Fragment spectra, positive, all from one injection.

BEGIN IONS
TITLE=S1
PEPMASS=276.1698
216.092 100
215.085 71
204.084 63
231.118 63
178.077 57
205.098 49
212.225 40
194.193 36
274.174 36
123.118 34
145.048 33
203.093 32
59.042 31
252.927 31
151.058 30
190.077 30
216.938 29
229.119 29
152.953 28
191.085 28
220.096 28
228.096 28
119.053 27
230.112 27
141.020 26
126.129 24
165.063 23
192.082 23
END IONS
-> Ion formula probably C15H22N3O2+. A better scan would help confirm this. Some main peaks are unassigned, so the spectrum may be mixed. RT = 3.2 min

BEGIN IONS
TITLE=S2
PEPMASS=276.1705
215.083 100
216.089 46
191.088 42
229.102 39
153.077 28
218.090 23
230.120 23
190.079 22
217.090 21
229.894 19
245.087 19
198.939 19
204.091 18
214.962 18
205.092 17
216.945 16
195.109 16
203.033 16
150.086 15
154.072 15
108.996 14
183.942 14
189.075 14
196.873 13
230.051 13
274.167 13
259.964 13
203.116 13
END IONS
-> Ion formula probably C15H22N3O2+. A better scan would help confirm this. Some main peaks are unassigned, so the spectrum may be mixed. RT = 3.2 min

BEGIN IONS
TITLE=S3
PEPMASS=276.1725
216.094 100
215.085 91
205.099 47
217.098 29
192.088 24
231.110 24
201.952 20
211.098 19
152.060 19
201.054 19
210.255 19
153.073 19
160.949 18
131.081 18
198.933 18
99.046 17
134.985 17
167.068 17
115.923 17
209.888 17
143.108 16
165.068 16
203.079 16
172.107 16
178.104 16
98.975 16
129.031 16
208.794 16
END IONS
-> Ion formula probably C20H22N+. Some main peaks are unassigned, so the spectrum may be mixed. RT = 3.3 min

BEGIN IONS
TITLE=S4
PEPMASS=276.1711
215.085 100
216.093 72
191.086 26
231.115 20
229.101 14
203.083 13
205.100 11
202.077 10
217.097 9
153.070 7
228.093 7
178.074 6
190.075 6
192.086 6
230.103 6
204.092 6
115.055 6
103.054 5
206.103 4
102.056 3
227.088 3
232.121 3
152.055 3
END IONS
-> Ion formula C20H22N+; adduct and structure open. (p = 1.00). RT = 3.7 min.
Annotated peaks: 103.054 C8H7+ | 115.055 C9H7+ | 153.070 C12H9+ | 191.086 C15H11+ | 203.083 C16H11+ | 205.100 C16H13+ | 231.115 C18H15+

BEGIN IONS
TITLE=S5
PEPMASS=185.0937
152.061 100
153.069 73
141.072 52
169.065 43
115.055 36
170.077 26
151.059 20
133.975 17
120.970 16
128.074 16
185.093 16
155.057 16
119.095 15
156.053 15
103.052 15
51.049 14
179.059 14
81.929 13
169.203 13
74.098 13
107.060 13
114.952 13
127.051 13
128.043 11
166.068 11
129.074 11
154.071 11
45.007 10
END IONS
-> Ion formula probably C13H13O+. Some main peaks are unassigned, so the spectrum may be mixed. RT = 4.7 min

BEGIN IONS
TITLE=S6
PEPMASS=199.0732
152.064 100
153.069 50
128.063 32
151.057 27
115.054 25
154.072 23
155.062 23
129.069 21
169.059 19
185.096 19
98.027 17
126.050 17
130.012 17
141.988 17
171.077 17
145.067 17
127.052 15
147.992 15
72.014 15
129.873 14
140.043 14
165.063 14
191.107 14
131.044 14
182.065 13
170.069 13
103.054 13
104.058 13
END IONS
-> Ion formula probably C13H11O2+. Some main peaks are unassigned, so the spectrum may be mixed. RT = 4.7 min

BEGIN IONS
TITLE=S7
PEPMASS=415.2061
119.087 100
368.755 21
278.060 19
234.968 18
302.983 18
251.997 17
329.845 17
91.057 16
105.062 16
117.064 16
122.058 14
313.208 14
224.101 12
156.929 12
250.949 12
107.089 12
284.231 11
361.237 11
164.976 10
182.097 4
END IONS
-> Ion formula probably C22H32NaO6+. A better scan would help confirm this. Some main peaks are unassigned, so the spectrum may be mixed. RT = 5.2 min

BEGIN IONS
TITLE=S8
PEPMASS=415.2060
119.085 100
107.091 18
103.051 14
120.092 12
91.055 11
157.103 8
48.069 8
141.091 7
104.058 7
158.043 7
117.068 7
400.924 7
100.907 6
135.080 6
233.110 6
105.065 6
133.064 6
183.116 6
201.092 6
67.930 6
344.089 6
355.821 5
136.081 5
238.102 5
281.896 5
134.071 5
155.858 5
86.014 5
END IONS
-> Ion formula probably C22H32NaO6+. (p = 0.65). RT = 5.2 min.
Annotated peaks: 91.055 C7H7+ | 119.085 C9H11+ | 141.091 C8H13O2+ | 183.116 C14H15+ | 201.092 C13H13O2+

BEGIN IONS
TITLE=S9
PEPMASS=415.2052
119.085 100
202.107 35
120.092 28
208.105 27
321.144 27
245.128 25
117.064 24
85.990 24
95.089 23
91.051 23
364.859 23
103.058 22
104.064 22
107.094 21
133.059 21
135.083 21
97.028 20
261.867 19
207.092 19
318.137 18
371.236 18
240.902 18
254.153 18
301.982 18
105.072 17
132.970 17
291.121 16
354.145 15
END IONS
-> Ion formula probably C26H27N2O3+. A better scan would help confirm this. (p = 0.76). RT = 5.5 min.
Annotated peaks: 91.051 C2H7N2O2+ | 97.028 C5H5O2+ | 117.064 C4H9N2O2+ | 119.085 C9H11+ | 133.059 C4H9N2O3+ | 207.092 C14H11N2+ | 245.128 C14H17N2O2+ | 254.153 C17H20NO+ | 321.144 C21H21O3+ | 354.145 C24H20NO2+

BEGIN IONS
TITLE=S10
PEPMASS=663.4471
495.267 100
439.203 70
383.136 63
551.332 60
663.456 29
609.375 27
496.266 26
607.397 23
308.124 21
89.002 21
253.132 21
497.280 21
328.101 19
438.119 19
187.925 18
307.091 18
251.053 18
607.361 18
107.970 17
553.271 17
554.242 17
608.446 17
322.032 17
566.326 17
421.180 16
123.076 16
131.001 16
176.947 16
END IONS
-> Ion formula probably C42H64O4P+. Some main peaks are unassigned, so the spectrum may be mixed. RT = 7.0 min

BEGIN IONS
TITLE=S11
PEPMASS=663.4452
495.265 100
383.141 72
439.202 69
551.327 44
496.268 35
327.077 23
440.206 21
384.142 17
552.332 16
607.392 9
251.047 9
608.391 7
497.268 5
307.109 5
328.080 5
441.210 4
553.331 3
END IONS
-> Likely Tris(2,4-di-tert-butylphenyl)phosphate, CC(C)(C)c1ccc(OP(=O)(Oc2ccc(C(C)(C)C)cc2C(C)(C)C)Oc2ccc(C(C)(C)C)cc2C(C)(C)C)c(C(C)(C)C)c1 (C42H63O4P, [M+H]+). Likely class: Organic phosphoric acids and derivatives. (p = 0.83). RT = 7.7 min.
Annotated peaks: 383.141 C22H24O4P+ | 439.202 C26H32O4P+ | 495.265 C30H40O4P+ | 551.327 C34H48O4P+ | 607.392 C38H56O4P+
Possible structures for C42H63O4P [M+H]+ (probability): 83% Tris(2,4-di-tert-butylphenyl)phosphate, CC(C)(C)c1ccc(OP(=O)(Oc2ccc(C(C)(C)C)cc2C(C)(C)C)Oc2ccc(C(C)(C)C)cc2C(C)(C)C)c(C(C)(C)C)c1 | 17% something else

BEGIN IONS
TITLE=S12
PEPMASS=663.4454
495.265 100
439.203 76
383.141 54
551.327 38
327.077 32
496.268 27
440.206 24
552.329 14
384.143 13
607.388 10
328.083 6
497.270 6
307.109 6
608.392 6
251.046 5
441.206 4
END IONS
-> Likely Tris(2,4-di-tert-butylphenyl)phosphate, CC(C)(C)c1ccc(OP(=O)(Oc2ccc(C(C)(C)C)cc2C(C)(C)C)Oc2ccc(C(C)(C)C)cc2C(C)(C)C)c(C(C)(C)C)c1 (C42H63O4P, [M+H]+). Likely class: Organic phosphoric acids and derivatives. (p = 0.83). RT = 7.7 min.
Annotated peaks: 383.141 C22H24O4P+ | 439.203 C26H32O4P+ | 495.265 C30H40O4P+ | 551.327 C34H48O4P+ | 607.388 C38H56O4P+
Possible structures for C42H63O4P [M+H]+ (probability): 83% Tris(2,4-di-tert-butylphenyl)phosphate, CC(C)(C)c1ccc(OP(=O)(Oc2ccc(C(C)(C)C)cc2C(C)(C)C)Oc2ccc(C(C)(C)C)cc2C(C)(C)C)c(C(C)(C)C)c1 | 17% something else

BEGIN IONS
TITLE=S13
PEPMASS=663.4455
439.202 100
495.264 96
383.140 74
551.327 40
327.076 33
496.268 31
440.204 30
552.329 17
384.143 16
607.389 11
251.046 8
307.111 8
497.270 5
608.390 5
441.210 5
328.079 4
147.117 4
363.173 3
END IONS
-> Likely Tris(2,4-di-tert-butylphenyl)phosphate, CC(C)(C)c1ccc(OP(=O)(Oc2ccc(C(C)(C)C)cc2C(C)(C)C)Oc2ccc(C(C)(C)C)cc2C(C)(C)C)c(C(C)(C)C)c1 (C42H63O4P, [M+H]+). Likely class: Organic phosphoric acids and derivatives. (p = 0.82). RT = 7.9 min.
Annotated peaks: 147.117 C11H15+ | 383.140 C22H24O4P+ | 439.202 C26H32O4P+ | 495.264 C30H40O4P+ | 551.327 C34H48O4P+ | 607.389 C38H56O4P+
Possible structures for C42H63O4P [M+H]+ (probability): 82% Tris(2,4-di-tert-butylphenyl)phosphate, CC(C)(C)c1ccc(OP(=O)(Oc2ccc(C(C)(C)C)cc2C(C)(C)C)Oc2ccc(C(C)(C)C)cc2C(C)(C)C)c(C(C)(C)C)c1 | 18% something else

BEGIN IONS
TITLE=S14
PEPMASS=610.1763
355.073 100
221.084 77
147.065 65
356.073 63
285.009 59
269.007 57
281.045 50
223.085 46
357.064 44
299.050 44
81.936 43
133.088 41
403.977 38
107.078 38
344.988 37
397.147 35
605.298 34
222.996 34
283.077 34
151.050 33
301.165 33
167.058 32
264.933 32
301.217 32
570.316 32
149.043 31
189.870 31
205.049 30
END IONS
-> Ion formula probably C27H32NO15+. (p = 0.52). RT = 8.5 min.
Annotated peaks: 147.065 C6H11O4+ | 149.043 C5H9O5+ | 205.049 C11H9O4+ | 264.933 C2HO15+ | 281.045 C16H9O5+ | 283.077 C20H11O2+ | 285.009 C7H9O12+ | 301.165 C15H25O6+ | 355.073 C8H19O15+ | 356.073 C18H14NO7+ | 357.064 C11H17O13+

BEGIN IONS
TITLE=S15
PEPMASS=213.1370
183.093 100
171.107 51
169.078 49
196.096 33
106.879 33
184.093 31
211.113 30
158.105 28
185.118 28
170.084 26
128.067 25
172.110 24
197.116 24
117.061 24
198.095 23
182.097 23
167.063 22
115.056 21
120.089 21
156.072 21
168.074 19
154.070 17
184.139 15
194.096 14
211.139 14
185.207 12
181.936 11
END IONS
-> Ion formula probably C14H17N2+. A better scan would help confirm this. Some main peaks are unassigned, so the spectrum may be mixed. RT = 8.7 min

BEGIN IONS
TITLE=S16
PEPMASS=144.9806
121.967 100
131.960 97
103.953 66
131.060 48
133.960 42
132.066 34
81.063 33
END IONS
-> Reads as inorganic or metal-containing ion. (p = 0.80). RT = 8.9 min

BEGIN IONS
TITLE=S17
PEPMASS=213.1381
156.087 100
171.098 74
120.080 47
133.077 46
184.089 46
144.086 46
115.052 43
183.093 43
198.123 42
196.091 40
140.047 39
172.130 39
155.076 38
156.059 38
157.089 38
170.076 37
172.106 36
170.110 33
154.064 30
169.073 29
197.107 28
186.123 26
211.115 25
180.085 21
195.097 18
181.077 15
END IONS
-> Ion formula probably C14H17N2+. A better scan would help confirm this. Some main peaks are unassigned, so the spectrum may be mixed. RT = 8.9 min

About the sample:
Acquired on: maXis
Sample: dose: 10 µM; run type: standard; extract: methanol
Study: NIH Pharmacologically Active Library
